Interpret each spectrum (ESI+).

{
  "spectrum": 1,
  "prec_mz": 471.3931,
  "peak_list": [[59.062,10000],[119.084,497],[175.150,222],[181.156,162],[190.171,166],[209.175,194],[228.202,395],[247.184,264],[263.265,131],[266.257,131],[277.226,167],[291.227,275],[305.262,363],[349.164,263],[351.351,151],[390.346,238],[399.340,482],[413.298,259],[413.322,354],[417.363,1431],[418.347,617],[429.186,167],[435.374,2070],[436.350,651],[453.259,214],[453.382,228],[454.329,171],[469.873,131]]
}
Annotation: Losses from the precursor: 2 H2O to 435.374, 3 H2O to 417.363. Ion formula probably C28H53O5+. What was isolated is the M+2 isotope of that ion. RT 86 s.

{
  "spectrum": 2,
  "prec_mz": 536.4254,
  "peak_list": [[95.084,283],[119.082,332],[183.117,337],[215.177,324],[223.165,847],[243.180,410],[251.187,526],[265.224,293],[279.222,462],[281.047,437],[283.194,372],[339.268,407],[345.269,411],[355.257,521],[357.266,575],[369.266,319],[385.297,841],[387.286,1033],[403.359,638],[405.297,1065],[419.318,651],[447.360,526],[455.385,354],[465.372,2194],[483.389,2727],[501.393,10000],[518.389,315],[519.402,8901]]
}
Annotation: Losses from the precursor: NH3 to 519.402. Ion formula probably C32H58NO5+. Confidence 0.78. RT 92 s.

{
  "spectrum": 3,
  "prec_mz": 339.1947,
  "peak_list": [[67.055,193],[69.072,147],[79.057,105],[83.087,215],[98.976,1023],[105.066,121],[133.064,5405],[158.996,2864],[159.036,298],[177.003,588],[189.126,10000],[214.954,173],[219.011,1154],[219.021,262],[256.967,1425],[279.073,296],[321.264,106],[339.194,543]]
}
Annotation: Formula candidates: C22H27O3+ 0.54. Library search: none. RT 96 s.

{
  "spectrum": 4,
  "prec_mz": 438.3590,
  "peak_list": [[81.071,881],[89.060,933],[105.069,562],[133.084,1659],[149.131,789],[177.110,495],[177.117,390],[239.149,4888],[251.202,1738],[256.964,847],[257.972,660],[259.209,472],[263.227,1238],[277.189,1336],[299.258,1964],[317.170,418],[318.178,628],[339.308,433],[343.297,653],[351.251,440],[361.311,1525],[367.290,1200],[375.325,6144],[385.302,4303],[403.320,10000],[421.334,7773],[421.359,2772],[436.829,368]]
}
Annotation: Losses from the precursor: NH3 to 421.334. Low-mass fragments fit 105.069 C8H9+, 89.060 C4H9O2+. No confident formula. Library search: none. RT 97 s.

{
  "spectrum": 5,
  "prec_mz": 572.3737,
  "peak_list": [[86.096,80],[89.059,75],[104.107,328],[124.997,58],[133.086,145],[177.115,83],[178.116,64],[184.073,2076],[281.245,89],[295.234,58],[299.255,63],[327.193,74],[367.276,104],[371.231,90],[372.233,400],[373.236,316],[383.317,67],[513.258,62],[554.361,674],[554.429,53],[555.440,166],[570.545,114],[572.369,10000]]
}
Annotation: Losses from the precursor: H2O to 554.361. Ion C30H55NO7P+, likely [M+H]+ of C30H54NO7P; structure open. Confidence 0.79. RT 112 s.

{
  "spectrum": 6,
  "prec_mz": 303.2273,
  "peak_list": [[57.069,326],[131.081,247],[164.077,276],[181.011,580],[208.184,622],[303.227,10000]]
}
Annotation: Ion formula probably C18H32NaO2+. This ion alone may not settle the call. RT 114 s.

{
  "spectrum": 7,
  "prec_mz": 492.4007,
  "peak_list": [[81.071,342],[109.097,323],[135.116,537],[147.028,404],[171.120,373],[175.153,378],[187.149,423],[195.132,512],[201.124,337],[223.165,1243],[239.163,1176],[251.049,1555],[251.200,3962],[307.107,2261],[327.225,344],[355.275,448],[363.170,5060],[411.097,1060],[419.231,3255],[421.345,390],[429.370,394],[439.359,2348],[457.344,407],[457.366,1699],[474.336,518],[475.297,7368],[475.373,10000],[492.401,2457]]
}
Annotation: Losses from the precursor: NH3 to 475.373, H2O + NH3 to 457.366. Ion formula probably C30H54NO4+. This scan alone may not settle the call. RT 135 s.

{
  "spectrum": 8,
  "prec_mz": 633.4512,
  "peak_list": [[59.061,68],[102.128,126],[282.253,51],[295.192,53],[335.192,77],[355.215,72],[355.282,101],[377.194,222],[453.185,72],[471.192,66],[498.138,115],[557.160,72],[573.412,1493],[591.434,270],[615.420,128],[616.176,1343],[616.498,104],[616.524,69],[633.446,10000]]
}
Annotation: Ion formula probably C36H66KO6+. This ion alone may not settle the call. RT 136 s.

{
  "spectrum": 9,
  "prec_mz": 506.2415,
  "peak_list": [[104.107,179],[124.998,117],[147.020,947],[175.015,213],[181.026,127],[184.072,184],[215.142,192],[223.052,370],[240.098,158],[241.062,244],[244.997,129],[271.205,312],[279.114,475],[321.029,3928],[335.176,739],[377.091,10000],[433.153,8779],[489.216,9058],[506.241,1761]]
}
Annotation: Losses from the precursor: NH3 to 489.216. Ion C23H42NO7P2+, likely [M+NH4]+ of C23H38O7P2; structure open. Confidence 0.81. RT 137 s.
Candidates for C23H38O7P2 [M+NH4]+, with the chance of each: CC(C)(C)c1cc(C(C)(C)C)c(OP2OCC3(CO2)COP(=O)(O)OC3)c(C(C)(C)C)c1 (in silico) (18%) | other (82%)

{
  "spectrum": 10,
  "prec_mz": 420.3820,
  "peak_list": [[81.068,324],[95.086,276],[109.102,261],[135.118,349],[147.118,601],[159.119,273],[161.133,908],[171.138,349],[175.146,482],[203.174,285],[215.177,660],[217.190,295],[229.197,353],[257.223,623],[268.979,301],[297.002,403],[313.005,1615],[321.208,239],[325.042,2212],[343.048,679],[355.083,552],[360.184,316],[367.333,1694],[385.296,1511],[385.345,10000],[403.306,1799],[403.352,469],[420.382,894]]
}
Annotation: Losses from the precursor: H2O + NH3 to 385.345. Low-mass fragments fit 147.118 C11H15+. Formula candidates: C27H50NO2+ 0.31. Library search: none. RT 145 s.

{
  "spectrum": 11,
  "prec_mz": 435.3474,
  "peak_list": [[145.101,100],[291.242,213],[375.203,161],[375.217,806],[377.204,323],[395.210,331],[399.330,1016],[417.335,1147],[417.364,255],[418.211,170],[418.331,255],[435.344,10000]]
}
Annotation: Ion formula probably C27H47O4+. RT 145 s.

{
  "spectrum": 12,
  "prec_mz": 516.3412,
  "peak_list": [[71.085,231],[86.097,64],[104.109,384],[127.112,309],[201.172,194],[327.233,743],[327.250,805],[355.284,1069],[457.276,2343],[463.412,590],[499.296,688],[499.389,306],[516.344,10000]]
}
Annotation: Low-mass fragments fit 127.112 C8H15O+, 71.085 C5H11+. No confident formula. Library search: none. RT 145 s.

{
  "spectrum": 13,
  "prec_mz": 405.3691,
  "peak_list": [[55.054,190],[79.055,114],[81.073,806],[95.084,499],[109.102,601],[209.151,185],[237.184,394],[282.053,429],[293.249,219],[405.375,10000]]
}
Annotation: Low-mass fragments fit 79.055 C6H7+, 55.054 C4H7+. No confident formula. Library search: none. RT 150 s.

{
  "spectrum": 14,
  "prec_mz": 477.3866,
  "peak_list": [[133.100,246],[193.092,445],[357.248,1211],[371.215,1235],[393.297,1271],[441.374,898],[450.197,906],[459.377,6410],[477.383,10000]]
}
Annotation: Losses from the precursor: H2O to 459.377. Formula candidates: C25H53N2O6+ 0.26. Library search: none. RT 150 s.

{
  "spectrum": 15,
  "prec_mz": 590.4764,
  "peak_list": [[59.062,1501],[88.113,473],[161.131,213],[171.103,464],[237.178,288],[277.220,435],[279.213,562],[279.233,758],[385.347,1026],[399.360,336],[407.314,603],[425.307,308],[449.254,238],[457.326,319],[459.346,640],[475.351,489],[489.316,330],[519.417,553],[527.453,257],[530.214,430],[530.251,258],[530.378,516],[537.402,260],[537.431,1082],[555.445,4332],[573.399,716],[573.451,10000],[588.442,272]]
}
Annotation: Losses from the precursor: NH3 to 573.451. Ion formula probably C36H64NO5+. Confidence 0.77. RT 151 s.

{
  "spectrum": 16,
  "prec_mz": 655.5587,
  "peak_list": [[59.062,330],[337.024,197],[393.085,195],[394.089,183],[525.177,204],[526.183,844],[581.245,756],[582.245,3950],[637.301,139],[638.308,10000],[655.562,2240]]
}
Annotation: Composition C38H75N2O6+; not identified further. This ion alone may not settle the call. Much of the strong signal is not assigned to this ion. RT 177 s.

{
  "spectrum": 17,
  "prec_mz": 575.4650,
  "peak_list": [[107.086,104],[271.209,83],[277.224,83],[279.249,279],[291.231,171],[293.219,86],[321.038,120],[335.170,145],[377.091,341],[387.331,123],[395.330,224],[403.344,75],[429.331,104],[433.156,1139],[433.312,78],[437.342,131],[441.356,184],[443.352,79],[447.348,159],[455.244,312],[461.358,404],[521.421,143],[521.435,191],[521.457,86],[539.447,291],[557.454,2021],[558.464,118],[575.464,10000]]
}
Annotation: Losses from the precursor: H2O to 557.454, 2 H2O to 539.447. Ion formula probably C36H63O5+. RT 181 s.

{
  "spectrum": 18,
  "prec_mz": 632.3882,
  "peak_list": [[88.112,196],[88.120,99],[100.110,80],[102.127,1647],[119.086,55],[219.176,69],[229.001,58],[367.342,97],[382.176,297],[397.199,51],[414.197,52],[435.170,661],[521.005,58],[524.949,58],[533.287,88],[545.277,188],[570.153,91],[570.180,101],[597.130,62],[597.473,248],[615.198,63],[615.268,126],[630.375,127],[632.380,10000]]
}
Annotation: Low-mass fragments fit 102.127 C6H16N+, 88.112 C5H14N+. No confident formula. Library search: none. RT 182 s.

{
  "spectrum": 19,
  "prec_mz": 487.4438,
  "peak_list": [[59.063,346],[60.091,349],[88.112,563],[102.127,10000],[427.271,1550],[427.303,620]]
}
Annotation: Low-mass fragments fit 102.127 C6H16N+, 88.112 C5H14N+. Formula candidates: C28H59N2O4+ 0.20. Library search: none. RT 183 s.

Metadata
Sample origin: Homo sapiens
Clinical group: Coats disease
Dataset: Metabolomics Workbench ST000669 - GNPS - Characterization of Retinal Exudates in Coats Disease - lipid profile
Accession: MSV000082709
